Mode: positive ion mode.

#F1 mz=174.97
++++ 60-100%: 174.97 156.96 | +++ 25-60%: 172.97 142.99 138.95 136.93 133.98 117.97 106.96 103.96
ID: Reads as inorganic or metal-containing ion. tR 4.8 min.

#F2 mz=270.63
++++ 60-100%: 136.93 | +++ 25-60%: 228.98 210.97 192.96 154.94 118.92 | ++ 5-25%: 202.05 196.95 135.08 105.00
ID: Reads as inorganic or metal-containing ion. tR 6.0 min.

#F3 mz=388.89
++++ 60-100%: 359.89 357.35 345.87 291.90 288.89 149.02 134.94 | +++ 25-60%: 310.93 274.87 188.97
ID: Reads as inorganic or metal-containing ion. tR 5.3 min.

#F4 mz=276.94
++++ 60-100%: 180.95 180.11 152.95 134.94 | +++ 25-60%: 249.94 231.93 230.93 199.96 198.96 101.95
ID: Reads as inorganic or metal-containing ion. tR 4.8 min.

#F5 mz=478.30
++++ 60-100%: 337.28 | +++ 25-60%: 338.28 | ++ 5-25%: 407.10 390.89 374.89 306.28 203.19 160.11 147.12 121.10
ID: Ion formula probably C23H45NO7P+. tR 6.0 min.

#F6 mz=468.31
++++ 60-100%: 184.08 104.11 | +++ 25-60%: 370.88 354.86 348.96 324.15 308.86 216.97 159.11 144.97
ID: Ion formula probably C22H47NO7P+. A better scan would help confirm this. tR 5.8 min.

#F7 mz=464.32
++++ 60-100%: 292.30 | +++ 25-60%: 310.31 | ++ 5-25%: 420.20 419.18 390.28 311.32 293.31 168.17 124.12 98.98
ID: Ion formula probably C23H47NO6P+. tR 6.5 min.

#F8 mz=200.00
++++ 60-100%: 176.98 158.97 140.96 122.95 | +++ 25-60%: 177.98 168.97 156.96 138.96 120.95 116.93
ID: Reads as inorganic or metal-containing ion. tR 5.8 min.

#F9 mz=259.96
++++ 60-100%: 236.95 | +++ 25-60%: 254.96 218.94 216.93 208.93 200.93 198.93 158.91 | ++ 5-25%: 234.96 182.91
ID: Reads as inorganic or metal-containing ion. tR 5.8 min.

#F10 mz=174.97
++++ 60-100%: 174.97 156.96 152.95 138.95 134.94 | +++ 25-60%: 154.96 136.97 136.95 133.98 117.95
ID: Reads as inorganic or metal-containing ion. tR 5.3 min.

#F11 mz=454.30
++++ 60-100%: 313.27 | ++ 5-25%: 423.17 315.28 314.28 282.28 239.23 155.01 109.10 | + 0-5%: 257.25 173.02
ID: The ion is C21H45NO7P+. tR 6.2 min.

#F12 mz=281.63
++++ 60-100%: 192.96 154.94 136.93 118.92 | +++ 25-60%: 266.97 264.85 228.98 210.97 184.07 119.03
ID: Reads as inorganic or metal-containing ion. tR 6.2 min.

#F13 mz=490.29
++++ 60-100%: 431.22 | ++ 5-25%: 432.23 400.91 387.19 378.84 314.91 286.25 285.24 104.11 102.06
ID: Ion formula probably C22H46NNaO7P+. tR 5.7 min.

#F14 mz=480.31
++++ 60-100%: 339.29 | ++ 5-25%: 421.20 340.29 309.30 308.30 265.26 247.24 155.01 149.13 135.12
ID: The ion is C23H47NO7P+. tR 6.4 min.

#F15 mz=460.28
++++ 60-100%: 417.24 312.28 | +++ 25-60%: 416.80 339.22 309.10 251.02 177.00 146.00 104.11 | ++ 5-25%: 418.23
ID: Ion formula probably C21H44NNaO6P+. Another ion of the same compound would help confirm this. tR 6.4 min.

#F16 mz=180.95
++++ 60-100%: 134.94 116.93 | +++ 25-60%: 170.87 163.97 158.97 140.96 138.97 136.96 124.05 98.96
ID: Reads as inorganic or metal-containing ion. tR 4.7 min.

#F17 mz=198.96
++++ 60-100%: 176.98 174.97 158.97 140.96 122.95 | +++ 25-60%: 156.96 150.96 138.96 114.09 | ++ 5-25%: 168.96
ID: Reads as inorganic or metal-containing ion. tR 5.5 min.

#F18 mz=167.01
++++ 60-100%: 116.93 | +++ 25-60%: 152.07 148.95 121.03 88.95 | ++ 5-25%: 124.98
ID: Reads as inorganic or metal-containing ion. tR 5.9 min.

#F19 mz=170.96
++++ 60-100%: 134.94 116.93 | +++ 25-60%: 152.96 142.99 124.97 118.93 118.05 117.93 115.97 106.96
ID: Reads as inorganic or metal-containing ion. tR 4.7 min.

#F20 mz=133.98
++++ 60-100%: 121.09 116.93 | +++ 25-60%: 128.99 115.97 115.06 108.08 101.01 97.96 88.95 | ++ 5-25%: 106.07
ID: Reads as inorganic or metal-containing ion. tR 5.7 min.

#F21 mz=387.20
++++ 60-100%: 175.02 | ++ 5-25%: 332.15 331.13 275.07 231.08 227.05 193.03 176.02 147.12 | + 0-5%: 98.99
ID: Ion formula probably C19H32O6P+. tR 5.5 min.

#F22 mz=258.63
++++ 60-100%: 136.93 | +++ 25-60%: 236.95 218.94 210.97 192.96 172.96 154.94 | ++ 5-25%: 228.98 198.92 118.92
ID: Reads as inorganic or metal-containing ion. tR 6.0 min.

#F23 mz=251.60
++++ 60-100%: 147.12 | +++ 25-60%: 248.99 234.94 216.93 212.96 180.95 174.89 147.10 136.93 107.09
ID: Reads as inorganic or metal-containing ion. tR 5.5 min.

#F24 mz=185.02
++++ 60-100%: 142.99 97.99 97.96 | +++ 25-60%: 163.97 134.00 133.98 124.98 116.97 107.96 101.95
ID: Reads as inorganic or metal-containing ion. tR 5.3 min.

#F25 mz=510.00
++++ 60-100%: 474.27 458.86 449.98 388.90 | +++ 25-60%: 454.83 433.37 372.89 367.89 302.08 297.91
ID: Reads as inorganic or metal-containing ion. tR 5.7 min.

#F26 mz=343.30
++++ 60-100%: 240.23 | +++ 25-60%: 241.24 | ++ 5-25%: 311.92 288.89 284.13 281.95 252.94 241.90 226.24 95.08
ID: Ion formula probably C19H39N2O3+. tR 5.1 min.

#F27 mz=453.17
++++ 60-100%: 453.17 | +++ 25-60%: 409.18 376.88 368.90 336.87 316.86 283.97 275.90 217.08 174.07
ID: Ion formula probably C24H30KO6+. Another ion of the same compound would help confirm this. tR 5.6 min.

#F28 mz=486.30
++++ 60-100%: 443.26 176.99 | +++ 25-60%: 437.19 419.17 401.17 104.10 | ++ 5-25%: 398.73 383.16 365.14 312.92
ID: Ion formula probably C23H46NNaO6P+. Another ion of the same compound would help confirm this. tR 6.5 min.

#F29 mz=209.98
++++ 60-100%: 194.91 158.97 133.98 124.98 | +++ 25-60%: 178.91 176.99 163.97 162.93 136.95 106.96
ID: Reads as inorganic or metal-containing ion. tR 5.3 min.

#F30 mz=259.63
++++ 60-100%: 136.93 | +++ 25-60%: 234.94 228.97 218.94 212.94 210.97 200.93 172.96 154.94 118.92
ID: Reads as inorganic or metal-containing ion. tR 6.4 min.

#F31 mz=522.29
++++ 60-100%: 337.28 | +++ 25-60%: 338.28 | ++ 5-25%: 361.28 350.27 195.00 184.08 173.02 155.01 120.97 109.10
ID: Ion formula probably C24H45NO9P+. tR 6.0 min.

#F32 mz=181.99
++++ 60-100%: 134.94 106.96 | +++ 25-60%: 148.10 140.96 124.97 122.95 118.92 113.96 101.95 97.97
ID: Reads as inorganic or metal-containing ion. tR 5.3 min.

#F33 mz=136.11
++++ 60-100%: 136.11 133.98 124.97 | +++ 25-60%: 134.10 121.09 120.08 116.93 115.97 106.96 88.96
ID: Ion formula probably C9H14N+. This spectrum alone may not be enough to confirm it. tR 5.3 min.

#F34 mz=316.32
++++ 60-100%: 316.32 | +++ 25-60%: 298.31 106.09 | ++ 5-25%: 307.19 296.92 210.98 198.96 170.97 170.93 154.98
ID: Ion formula probably C19H42NO2+. tR 6.0 min.

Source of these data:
Organism or sample type: Homo sapiens
Acquired on: maXis
Run details: method: maXis qTOF, positive mode; clinical group: cystic fibrosis; material: sputum; extract: ethyl acetate then methanol
Project: 4y longitudinal
Tags: cystic fibrosis, sputum
